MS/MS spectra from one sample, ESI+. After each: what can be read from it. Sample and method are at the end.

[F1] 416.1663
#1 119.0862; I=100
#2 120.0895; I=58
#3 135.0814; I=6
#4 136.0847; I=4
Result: Fragments with one fitting formula: 135.0814 C9H11O+, 119.0862 C9H11+. tR 41 s.

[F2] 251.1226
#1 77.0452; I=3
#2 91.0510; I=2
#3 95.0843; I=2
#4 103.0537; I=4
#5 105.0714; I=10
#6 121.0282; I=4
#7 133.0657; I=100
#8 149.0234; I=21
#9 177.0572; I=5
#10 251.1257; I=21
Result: Fragments with one fitting formula: 105.0714 C8H9+. Formula candidates: C9H19N2O6+ (score 0.48, explains 52%). tR 58 s.

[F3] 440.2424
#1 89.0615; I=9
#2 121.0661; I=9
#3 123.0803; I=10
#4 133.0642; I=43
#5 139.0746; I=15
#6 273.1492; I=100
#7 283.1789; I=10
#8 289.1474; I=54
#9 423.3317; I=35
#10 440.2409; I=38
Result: Tentative composition C26H34NO5+. Confidence 0.80. tR 76 s.
Peak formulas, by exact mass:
121.0661 = C8H9O+
123.0803 = C8H11O+
133.0642 = C9H9O+
139.0746 = C8H11O2+
273.1492 = C17H21O3+
289.1474 = C20H19NO+•
440.2409 = C26H34NO5+ (precursor)

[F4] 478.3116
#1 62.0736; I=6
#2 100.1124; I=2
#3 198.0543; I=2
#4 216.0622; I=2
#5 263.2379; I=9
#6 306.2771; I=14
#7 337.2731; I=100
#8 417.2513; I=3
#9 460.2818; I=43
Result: Formula candidates: C25H45NNaO6+ (score 0.12, explains 92%). tR 91 s.

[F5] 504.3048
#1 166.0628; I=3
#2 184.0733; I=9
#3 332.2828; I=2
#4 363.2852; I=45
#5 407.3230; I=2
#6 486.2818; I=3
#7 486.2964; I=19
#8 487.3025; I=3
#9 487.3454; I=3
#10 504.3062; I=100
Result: Tentative composition C25H47NO7P+. This scan alone may not settle the call. tR 100 s.

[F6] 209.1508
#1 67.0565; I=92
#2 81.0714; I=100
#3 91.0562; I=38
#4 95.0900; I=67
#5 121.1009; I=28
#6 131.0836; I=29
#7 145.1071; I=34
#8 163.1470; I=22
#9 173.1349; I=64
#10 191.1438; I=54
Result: Tentative composition C13H21O2+. This scan alone may not settle the call. tR 188 s.

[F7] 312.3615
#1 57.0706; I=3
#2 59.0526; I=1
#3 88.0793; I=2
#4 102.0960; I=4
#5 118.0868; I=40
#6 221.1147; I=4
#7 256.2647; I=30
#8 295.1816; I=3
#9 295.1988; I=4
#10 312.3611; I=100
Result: Fragments with one fitting formula: 57.0706 C4H9+. tR 227 s.

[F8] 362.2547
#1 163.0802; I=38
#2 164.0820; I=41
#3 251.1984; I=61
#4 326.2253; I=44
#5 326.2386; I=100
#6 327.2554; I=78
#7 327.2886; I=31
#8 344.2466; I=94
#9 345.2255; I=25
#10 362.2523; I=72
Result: Tentative composition C18H36NO6+. This scan alone may not settle the call. tR 231 s.

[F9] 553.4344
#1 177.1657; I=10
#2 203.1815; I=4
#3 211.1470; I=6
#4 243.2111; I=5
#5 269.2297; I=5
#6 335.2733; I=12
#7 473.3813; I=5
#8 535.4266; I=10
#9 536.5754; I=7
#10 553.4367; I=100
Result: Tentative composition C40H57O+. This scan alone may not settle the call. tR 533 s.

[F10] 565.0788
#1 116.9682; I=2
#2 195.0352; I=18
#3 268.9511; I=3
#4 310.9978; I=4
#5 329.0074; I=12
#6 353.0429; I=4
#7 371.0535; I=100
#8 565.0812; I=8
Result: Formula candidates: C27H22N2O8PS+ (score 0.09, explains 100%). tR 558 s.

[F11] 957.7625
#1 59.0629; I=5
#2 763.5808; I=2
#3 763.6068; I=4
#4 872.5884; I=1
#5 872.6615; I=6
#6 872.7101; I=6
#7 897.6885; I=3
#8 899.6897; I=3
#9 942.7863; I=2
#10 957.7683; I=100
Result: Tentative composition C61H101N2O6+. This ion alone may not settle the call. Confidence 0.63. tR 588 s.
Peak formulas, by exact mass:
763.5808 = C48H77NO6+•
763.6068 = C49H81NO5+•
872.6615 = C55H88N2O6+•
872.7101 = C57H94NO5+ (loss of C4H7NO)
897.6885 = C58H91NO6+•
899.6897 = C57H91N2O6+ (loss of C4H10)
957.7683 = C61H101N2O6+ (precursor)

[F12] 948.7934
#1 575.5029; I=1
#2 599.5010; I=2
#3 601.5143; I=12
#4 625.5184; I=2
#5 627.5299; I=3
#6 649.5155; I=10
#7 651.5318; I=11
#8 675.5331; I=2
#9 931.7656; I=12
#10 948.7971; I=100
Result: Ion formula C61H106NO6+; adduct and structure open. Class: Glycerolipids. Confidence 0.99. tR 616 s.
Peak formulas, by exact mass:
575.5029 = C37H67O4+
599.5010 = C39H67O4+
625.5184 = C41H69O4+
649.5155 = C43H69O4+
651.5318 = C43H71O4+
675.5331 = C45H71O4+
948.7971 = C61H106NO6+ (precursor)

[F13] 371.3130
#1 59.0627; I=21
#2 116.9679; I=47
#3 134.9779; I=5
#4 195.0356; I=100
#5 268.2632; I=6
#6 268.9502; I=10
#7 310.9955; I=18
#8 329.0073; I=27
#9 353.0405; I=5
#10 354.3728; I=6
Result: Tentative composition C22H43O4+. This spectrum alone may not be enough to confirm it. Some main peaks are unassigned, so the spectrum may be mixed. tR 761 s.

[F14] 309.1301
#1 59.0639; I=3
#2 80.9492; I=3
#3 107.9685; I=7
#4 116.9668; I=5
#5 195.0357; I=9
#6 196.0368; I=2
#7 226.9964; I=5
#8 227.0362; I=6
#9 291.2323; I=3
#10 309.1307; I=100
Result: Tentative composition C14H22NaO6+. This ion alone may not settle the call. tR 766 s.

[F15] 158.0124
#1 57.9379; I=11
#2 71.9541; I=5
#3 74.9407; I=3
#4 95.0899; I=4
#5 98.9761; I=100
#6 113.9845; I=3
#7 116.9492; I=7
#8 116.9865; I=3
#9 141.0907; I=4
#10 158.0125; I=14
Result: Likely inorganic or metal-containing ion. Confidence 0.80. tR 870 s.

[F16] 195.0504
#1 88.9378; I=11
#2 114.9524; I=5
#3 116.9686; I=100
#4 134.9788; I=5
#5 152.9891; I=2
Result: Likely inorganic or metal-containing ion. Confidence 0.80. tR 905 s.

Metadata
Sample origin: Homo sapiens
Study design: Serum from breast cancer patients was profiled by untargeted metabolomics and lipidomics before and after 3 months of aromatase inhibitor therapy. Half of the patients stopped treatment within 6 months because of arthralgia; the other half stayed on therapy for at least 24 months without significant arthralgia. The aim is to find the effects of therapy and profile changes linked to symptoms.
Treatment: aromatase inhibitor therapy
Method: positive mode
Clinical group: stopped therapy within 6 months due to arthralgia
Time: 3 months
Material: serum
Title: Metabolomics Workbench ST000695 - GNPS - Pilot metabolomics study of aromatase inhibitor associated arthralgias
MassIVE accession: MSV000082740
